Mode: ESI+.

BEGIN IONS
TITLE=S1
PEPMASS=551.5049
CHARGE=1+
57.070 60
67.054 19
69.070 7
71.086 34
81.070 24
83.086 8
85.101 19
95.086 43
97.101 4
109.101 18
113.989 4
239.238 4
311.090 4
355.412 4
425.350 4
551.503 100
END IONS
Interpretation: Ion formula probably C35H67O4+. Retention time: 13 s.

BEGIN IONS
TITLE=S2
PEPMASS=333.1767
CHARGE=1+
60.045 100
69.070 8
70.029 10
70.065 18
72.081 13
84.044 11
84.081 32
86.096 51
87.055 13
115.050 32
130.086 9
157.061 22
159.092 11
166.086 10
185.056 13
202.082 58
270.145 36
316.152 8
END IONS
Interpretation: [M+H]+ of C13H24N4O6; a weak lead is Ser-Asn-Ile, CCC(C)C(NC(=O)C(CC(N)=O)NC(=O)C(N)CO)C(=O)O or something close to it. Retention time: 43 s.
Chance of each structure for C13H24N4O6 [M+H]+: Ser-Asn-Ile, CCC(C)C(NC(=O)C(CC(N)=O)NC(=O)C(N)CO)C(=O)O (0.17) | Ser-Asn-Leu, CC(C)CC(NC(=O)C(CC(N)=O)NC(=O)C(N)CO)C(=O)O (0.04) | something else (0.79)

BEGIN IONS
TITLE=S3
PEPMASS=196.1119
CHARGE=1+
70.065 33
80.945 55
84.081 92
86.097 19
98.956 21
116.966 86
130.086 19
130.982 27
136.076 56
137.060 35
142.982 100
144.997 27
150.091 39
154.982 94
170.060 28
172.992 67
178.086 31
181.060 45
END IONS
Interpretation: By mass alone: 86.097 C5H12N+. Commonly read as 86.097 (leucine or isoleucine immonium), though other structures fit. No confident formula. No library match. Retention time: 46 s.

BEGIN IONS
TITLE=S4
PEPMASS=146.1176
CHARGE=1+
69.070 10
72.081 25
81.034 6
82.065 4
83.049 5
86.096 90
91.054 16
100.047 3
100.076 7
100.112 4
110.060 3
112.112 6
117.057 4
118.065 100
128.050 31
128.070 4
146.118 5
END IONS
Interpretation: Losses from the precursor: C2H4O2 to 86.096. Composition C7H16NO2+; not identified further. Retention time: 80 s.

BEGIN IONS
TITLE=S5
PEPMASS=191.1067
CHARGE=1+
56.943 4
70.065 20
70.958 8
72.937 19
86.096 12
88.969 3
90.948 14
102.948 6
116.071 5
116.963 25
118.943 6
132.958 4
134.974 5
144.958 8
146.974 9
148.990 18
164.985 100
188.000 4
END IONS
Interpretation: By mass alone: 86.096 C5H12N+, 70.065 C4H8N+. Commonly read as 70.065 (proline immonium), though other structures fit. No confident formula. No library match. Retention time: 87 s.

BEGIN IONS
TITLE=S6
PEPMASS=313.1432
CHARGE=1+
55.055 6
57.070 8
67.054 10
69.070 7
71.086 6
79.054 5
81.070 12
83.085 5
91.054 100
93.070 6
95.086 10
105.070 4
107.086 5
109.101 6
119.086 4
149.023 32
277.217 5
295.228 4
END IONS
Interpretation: [M+H]+ of C19H20O4; probably Benzyl butyl phthalate, CCCCOC(=O)c1ccccc1C(=O)OCc1ccccc1 or a near isomer. Retention time: 184 s.
Chance of each structure for C19H20O4 [M+H]+: Benzyl butyl phthalate, CCCCOC(=O)c1ccccc1C(=O)OCc1ccccc1 (0.85) | something else (0.15)

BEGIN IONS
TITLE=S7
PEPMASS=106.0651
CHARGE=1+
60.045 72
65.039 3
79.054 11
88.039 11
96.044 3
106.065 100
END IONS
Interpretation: Losses from the precursor: HCN to 79.054. Ion formula probably C7H8N+. Retention time: 195 s.

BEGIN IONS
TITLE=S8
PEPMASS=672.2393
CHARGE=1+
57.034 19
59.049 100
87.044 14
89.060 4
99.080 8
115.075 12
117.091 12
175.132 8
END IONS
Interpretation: By mass alone: 117.091 C6H13O2+, 115.075 C6H11O2+, 87.044 C4H7O2+, 59.049 C3H7O+, 57.034 C3H5O+. Ranked ion formulas (unconfirmed): C32H38N3O13+ (89% of fragment height). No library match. Retention time: 260 s.

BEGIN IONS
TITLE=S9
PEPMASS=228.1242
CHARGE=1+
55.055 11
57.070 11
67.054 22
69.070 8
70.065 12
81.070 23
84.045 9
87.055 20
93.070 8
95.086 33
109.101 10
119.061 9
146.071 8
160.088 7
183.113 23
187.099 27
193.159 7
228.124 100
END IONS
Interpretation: By mass alone: 95.086 C7H11+, 81.070 C6H9+, 70.065 C4H8N+, 67.054 C5H7+, 55.055 C4H7+. Commonly read as 70.065 (proline immonium), though other structures fit. No confident formula. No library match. Retention time: 308 s.

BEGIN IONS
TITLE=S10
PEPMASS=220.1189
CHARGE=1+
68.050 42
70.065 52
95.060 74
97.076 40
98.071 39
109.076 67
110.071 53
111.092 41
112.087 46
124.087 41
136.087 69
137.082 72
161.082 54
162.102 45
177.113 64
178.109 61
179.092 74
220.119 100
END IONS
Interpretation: Losses from the precursor: C2H2O to 178.109, HNCO to 177.113. Ion formula probably C10H14N5O+. Retention time: 318 s.

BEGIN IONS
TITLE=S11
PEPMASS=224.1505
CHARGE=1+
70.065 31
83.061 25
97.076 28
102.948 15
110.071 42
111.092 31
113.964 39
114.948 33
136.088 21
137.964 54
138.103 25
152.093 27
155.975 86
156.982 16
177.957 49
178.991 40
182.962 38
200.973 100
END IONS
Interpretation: Ion formula probably C10H18N5O+. Another ion of the same compound would help confirm this. Much of the strong signal is not assigned to this ion. Retention time: 321 s.

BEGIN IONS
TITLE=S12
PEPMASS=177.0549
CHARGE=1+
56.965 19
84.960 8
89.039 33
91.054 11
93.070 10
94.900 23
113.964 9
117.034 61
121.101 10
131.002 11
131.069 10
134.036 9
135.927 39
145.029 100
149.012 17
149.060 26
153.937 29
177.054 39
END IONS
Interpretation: Losses from the precursor: CO to 149.060, CH4O to 145.029, C2H4O2 to 117.034, C3H2O3 to 91.054. C10H9O3+; most likely C10H8O3 as [M+H]+. No structure assigned. Retention time: 359 s.

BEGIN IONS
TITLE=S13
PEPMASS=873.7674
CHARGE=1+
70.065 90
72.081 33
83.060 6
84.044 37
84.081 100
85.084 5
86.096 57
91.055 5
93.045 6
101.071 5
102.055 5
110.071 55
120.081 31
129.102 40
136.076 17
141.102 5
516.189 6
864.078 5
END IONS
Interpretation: By mass alone: 129.102 C6H13N2O+, 110.071 C5H8N3+, 86.096 C5H12N+, 84.081 C5H10N+, 70.065 C4H8N+. Commonly read as 110.071 (histidine immonium), 86.096 (leucine or isoleucine immonium), 84.081 (lysine or pipecolate immonium), though other structures fit. No confident formula. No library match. Retention time: 371 s.

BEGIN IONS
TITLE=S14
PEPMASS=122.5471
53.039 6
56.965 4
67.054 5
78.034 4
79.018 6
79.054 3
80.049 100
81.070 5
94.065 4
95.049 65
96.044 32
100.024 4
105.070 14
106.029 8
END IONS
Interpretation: No confident formula. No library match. Retention time: 377 s.

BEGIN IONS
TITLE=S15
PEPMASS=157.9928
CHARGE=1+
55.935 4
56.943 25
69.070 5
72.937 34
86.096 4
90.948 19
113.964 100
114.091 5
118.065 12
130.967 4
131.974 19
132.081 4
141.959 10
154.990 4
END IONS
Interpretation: Likely inorganic or metal-containing ion. Retention time: 393 s.

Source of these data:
Species: Mus musculus
MS platform: Q Exactive
Method: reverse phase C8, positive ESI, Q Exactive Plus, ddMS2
Material: colon contents
Time: 89 days post infection
Treatment: Trypanosoma cruzi infection
Data set: Mice GIMap Large-Intestine Positive
